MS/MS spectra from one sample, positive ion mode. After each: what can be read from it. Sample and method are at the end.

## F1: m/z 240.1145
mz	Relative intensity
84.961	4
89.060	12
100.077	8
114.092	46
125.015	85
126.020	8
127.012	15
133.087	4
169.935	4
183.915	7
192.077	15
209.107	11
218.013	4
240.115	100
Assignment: Ion formula probably C13H19ClNO+. tR 24 s.

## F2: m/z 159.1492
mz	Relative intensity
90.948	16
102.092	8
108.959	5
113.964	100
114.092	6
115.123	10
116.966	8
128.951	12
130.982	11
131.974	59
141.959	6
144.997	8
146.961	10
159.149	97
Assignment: C8H19N2O+; most likely C8H18N2O as [M+H]+. No structure assigned. Much of the strong signal is not assigned to this ion. tR 24 s.

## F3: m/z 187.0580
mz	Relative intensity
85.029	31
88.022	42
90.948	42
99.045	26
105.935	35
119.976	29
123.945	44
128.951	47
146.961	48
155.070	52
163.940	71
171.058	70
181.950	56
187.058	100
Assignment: Ion formula probably C6H12NaO5+. This scan alone may not settle the call. Much of the strong signal is not assigned to this ion. tR 30 s.

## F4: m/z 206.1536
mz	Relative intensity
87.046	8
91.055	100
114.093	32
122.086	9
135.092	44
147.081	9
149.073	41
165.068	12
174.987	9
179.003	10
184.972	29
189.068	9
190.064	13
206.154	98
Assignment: Ion formula probably C13H20NO+. tR 46 s.

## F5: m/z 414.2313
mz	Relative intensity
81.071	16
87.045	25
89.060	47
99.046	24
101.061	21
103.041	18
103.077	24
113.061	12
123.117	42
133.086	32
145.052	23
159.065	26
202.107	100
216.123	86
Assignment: By mass alone: 103.077 C5H11O2+, 101.061 C5H9O2+, 99.046 C5H7O2+, 89.060 C4H9O2+, 87.045 C4H7O2+, 81.071 C6H9+. Tentative formulas, best first: C21H36NO5S+ 0.64; C17H36NO10+ 0.10. The first would be C21H35NO5S as [M+H]+. tR 139 s.

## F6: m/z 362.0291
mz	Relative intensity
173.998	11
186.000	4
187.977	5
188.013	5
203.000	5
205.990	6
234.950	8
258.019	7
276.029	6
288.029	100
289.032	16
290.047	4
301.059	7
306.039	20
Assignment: Reads as metal adduct ion. tR 144 s.

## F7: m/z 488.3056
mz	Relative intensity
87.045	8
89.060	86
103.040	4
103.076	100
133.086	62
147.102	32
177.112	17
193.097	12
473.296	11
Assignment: Ion formula probably C21H46NO11+. The call may need more than this one scan. tR 156 s.

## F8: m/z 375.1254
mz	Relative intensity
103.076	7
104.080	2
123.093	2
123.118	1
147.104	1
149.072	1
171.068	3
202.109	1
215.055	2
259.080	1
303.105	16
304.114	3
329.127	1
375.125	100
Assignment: By mass alone: 123.118 C9H15+, 123.093 C7H11N2+. tR 157 s.

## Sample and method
Source: Homo sapiens
Instrument: Q Exactive
Study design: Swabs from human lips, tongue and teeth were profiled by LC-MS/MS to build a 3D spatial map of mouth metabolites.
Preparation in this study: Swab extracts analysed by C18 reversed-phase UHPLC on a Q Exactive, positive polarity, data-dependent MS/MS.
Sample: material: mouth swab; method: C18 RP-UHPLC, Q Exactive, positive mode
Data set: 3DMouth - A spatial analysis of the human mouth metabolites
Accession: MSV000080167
